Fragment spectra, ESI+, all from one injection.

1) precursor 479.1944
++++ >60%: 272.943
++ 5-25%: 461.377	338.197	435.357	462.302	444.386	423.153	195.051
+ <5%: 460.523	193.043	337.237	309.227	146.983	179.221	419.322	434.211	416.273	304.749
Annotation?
Ion formula probably C21H37O8P2+. This scan alone may not settle the call. Some main peaks are unassigned, so the spectrum may be mixed. Retention 970 s.

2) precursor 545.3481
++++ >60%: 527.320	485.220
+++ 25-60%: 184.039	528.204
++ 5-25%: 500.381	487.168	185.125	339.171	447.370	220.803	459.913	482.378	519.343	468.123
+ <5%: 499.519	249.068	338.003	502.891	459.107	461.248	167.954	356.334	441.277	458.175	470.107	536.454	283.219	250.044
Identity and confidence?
Ion formula probably C31H50N2O4P+. Another ion of the same compound would help confirm this. Retention 1002 s.

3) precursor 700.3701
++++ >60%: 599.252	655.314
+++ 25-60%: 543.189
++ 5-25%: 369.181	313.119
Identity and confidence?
Losses from the precursor: C2H7N to 655.314. Formula candidates: C29H59NNaO16+ 0.14. Retention 923 s.

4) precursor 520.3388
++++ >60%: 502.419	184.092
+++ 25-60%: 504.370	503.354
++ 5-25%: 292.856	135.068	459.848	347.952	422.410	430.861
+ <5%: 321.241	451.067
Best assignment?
Ion formula probably C26H51NO7P+. This scan alone may not settle the call. Some main peaks are unassigned, so the spectrum may be mixed. Retention 952 s.

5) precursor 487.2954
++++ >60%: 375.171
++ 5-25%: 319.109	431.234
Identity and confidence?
Tentatively CC(C)(C)c1cc2c(c(C(C)(C)C)c1)OP(=O)(O)Oc1c(cc(C(C)(C)C)cc1C(C)(C)C)C2 (C29H43O4P, [M+H]+). Likely class: Organic phosphoric acids and derivatives. Retention 934 s.
Possible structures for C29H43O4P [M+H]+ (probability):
- CC(C)(C)c1cc2c(c(C(C)(C)C)c1)OP(=O)(O)Oc1c(cc(C(C)(C)C)cc1C(C)(C)C)C2: 0.54
- CC(C)(C)c1ccc2c(C(C)(C)C)c1Cc1c(C(C)(C)C)ccc(c1C(C)(C)C)OP(=O)(O)O2: 0.04
- COP1(=O)Oc2c(cc(C(C)(C)C)cc2C(C)(C)C)-c2cc(C(C)(C)C)cc(C(C)(C)C)c2O1: 0.04
- CC(C)(C)c1cc2c(c(C(C)(C)C)c1)Cc1c(cc(C(C)(C)C)cc1C(C)(C)C)OP(=O)(O)O2: 0.04
- something else: 0.34
Fragment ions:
- m/z 319.109 C17H20O4P+
- m/z 375.171 C21H28O4P+
- m/z 431.234 C25H36O4P+ (C4H8 lost)

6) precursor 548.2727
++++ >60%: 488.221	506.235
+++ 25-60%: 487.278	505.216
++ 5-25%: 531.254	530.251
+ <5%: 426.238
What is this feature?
Ion formula C27H44NNaO7P+; adduct and structure open. This scan alone may not settle the call. Retention 953 s.

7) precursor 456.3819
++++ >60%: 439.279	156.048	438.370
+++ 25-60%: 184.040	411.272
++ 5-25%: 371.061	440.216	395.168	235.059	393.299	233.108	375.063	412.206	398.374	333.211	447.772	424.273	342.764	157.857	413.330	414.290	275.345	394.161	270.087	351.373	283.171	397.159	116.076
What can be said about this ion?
Ion formula probably C30H50NO2+. This scan alone may not settle the call. Some main peaks are unassigned, so the spectrum may be mixed. Retention 984 s.

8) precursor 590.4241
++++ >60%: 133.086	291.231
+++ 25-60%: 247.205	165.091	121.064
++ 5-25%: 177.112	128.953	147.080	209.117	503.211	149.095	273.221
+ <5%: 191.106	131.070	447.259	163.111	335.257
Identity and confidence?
Tentatively CCCCCCCCCc1ccc(OCCOCCOCCOCCOCCOCCOCCOCCO)cc1 or a related isomer (C31H56O9, [M+NH4]+). Likely class: Phenol ethers. Retention 962 s.
Possible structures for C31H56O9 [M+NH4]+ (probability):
- CCCCCCCCCc1ccc(OCCOCCOCCOCCOCCOCCOCCOCCO)cc1: 0.40
- CCCCCCC(C)(C)c1ccc(OCCOCCOCCOCCOCCOCCOCCOCCO)cc1: 0.08
- CCCCC(CCCC)c1ccc(OCCOCCOCCOCCOCCOCCOCCOCCO)cc1: 0.04
- CCC(C)CCC(CC)c1ccc(OCCOCCOCCOCCOCCOCCOCCOCCO)cc1: 0.04
- something else: 0.44
Fragment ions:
- m/z 121.064 C8H9O+
- m/z 131.070 C6H11O3+
- m/z 147.080 C10H11O+
- m/z 149.095 C10H13O+
- m/z 165.091 C10H13O2+
- m/z 191.106 C12H15O2+
- m/z 209.117 C12H17O3+
- m/z 247.205 C17H27O+
- m/z 273.221 C19H29O+
- m/z 291.231 C19H31O2+
- m/z 447.259 C22H39O9+

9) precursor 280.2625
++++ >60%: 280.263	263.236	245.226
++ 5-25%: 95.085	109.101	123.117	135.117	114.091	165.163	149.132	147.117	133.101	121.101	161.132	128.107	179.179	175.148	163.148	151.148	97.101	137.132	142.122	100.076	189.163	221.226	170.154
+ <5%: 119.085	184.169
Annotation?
Likely the lipid FA 18:2 amide (C18H33NO, [M+H]+). Retention 980 s.
Fragment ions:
- m/z 95.085 C7H11+
- m/z 97.101 C7H13+
- m/z 100.076 C5H10NO+
- m/z 109.101 C8H13+
- m/z 114.091 C6H12NO+
- m/z 119.085 C9H11+
- m/z 121.101 C9H13+
- m/z 123.117 C9H15+
- m/z 128.107 C7H14NO+
- m/z 133.101 C10H13+
- m/z 135.117 C10H15+
- m/z 137.132 C10H17+
- m/z 142.122 C8H16NO+
- m/z 147.117 C11H15+
- m/z 149.132 C11H17+
- m/z 151.148 C11H19+
- m/z 163.148 C12H19+
- m/z 165.163 C12H21+
- m/z 170.154 C10H20NO+
- m/z 179.179 C13H23+
- m/z 184.169 C11H22NO+ (C7H12 lost)
- m/z 221.226 C16H29+ (C2H5NO lost)
- m/z 245.226 C18H29+ (H2O + NH3 lost)
- m/z 263.236 C18H31O+ (NH3 lost)
- m/z 280.263 precursor

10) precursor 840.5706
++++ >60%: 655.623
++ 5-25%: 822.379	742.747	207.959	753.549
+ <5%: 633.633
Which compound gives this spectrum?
Ion formula probably C46H83NO10P+. Retention 1010 s.

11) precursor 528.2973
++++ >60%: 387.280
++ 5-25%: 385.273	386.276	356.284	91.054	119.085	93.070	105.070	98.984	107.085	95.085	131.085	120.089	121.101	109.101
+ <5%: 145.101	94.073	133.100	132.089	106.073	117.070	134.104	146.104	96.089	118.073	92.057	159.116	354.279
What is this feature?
Ion formula probably C27H45NO7P+. What was isolated is the M+2 isotope of that ion. Retention 949 s.

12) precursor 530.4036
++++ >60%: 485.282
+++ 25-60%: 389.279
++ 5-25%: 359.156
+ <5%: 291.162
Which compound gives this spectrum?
Ion formula probably C29H56NO7+. This scan alone may not settle the call. Some main peaks are unassigned, so the spectrum may be mixed. Retention 988 s.

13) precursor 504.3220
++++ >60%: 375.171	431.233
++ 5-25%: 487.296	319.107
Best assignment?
Ion formula probably C29H47NO4P+. Retention 928 s.
Possible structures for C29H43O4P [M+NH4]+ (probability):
- CC(C)(C)c1cc2c(c(C(C)(C)C)c1)OP(=O)(O)Oc1c(cc(C(C)(C)C)cc1C(C)(C)C)C2: 0.47
- something else: 0.53
Fragment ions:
- m/z 319.107 C17H20O4P+
- m/z 375.171 C21H28O4P+
- m/z 431.233 C25H36O4P+ (C4H11N lost)
- m/z 487.296 C29H44O4P+ (NH3 lost)

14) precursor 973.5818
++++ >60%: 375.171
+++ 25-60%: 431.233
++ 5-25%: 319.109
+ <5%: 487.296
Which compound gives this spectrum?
Ion formula probably C58H87O8P2+. Retention 929 s.
Possible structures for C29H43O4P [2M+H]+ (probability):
- CC(C)(C)c1cc2c(c(C(C)(C)C)c1)OP(=O)(O)Oc1c(cc(C(C)(C)C)cc1C(C)(C)C)C2: 0.30
- something else: 0.70
Fragment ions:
- m/z 319.109 C17H20O4P+

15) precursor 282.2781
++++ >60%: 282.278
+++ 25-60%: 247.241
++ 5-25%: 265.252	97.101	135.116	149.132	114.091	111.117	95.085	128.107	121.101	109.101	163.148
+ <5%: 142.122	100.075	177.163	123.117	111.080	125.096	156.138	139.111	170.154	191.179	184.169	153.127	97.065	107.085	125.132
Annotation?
Tentatively the lipid FA 18:1 amide (C18H35NO, [M+H]+). Retention 1005 s.
Fragment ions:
- m/z 95.085 C7H11+
- m/z 97.065 C6H9O+
- m/z 97.101 C7H13+
- m/z 100.075 C5H10NO+
- m/z 107.085 C8H11+
- m/z 109.101 C8H13+
- m/z 111.080 C7H11O+
- m/z 111.117 C8H15+
- m/z 114.091 C6H12NO+
- m/z 121.101 C9H13+
- m/z 123.117 C9H15+
- m/z 125.096 C8H13O+
- m/z 125.132 C9H17+
- m/z 128.107 C7H14NO+
- m/z 135.116 C10H15+
- m/z 139.111 C9H15O+
- m/z 142.122 C8H16NO+
- m/z 149.132 C11H17+
- m/z 153.127 C10H17O+
- m/z 156.138 C9H18NO+
- m/z 170.154 C10H20NO+
- m/z 184.169 C11H22NO+ (C7H14 lost)
- m/z 247.241 C18H31+ (H2O + NH3 lost)
- m/z 265.252 C18H33O+ (NH3 lost)
- m/z 282.278 precursor

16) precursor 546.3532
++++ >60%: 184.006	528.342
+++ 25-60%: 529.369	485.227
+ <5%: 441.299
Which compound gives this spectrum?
Ion formula C28H53NO7P+; adduct and structure open. This scan alone may not settle the call. Retention 996 s.

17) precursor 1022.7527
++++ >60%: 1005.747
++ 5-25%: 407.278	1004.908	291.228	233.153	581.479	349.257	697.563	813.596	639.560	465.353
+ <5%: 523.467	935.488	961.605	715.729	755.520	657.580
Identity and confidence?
Ion formula probably C51H108NO18+. This scan alone may not settle the call. Retention 978 s.

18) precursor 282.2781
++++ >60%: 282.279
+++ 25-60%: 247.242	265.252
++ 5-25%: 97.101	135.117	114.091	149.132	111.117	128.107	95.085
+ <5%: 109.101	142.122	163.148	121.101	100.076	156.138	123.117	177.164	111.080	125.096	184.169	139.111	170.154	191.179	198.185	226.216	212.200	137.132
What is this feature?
Tentatively the lipid FA 18:1 amide (C18H35NO, [M+H]+). Retention 945 s.
Fragment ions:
- m/z 95.085 C7H11+
- m/z 97.101 C7H13+
- m/z 100.076 C5H10NO+
- m/z 109.101 C8H13+
- m/z 111.080 C7H11O+
- m/z 111.117 C8H15+
- m/z 114.091 C6H12NO+
- m/z 121.101 C9H13+
- m/z 123.117 C9H15+
- m/z 125.096 C8H13O+
- m/z 128.107 C7H14NO+
- m/z 135.117 C10H15+
- m/z 137.132 C10H17+
- m/z 139.111 C9H15O+
- m/z 142.122 C8H16NO+
- m/z 149.132 C11H17+
- m/z 156.138 C9H18NO+
- m/z 170.154 C10H20NO+
- m/z 184.169 C11H22NO+ (C7H14 lost)
- m/z 198.185 C12H24NO+ (C6H12 lost)
- m/z 212.200 C13H26NO+ (C5H10 lost)
- m/z 226.216 C14H28NO+ (C4H8 lost)
- m/z 247.242 C18H31+ (H2O + NH3 lost)
- m/z 265.252 C18H33O+ (NH3 lost)
- m/z 282.279 precursor

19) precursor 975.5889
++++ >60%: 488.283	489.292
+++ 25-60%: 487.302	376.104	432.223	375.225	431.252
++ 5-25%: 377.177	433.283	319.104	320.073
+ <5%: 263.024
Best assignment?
Ion formula probably C58H87O8P2+. What was isolated is the M+2 isotope of that ion. Retention 932 s.

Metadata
Source: Mus musculus
Acquired on: LTQ Orbitrap Velos
Extract: MPLEx chloroform/methanol, lipid phase
Method: LC-MS/MS lipidomics, positive mode, C18 150 mm
Time: 1 days
Strain: C57BL/6J
Material: brain cortex
Treatment: mock (PBS)
Data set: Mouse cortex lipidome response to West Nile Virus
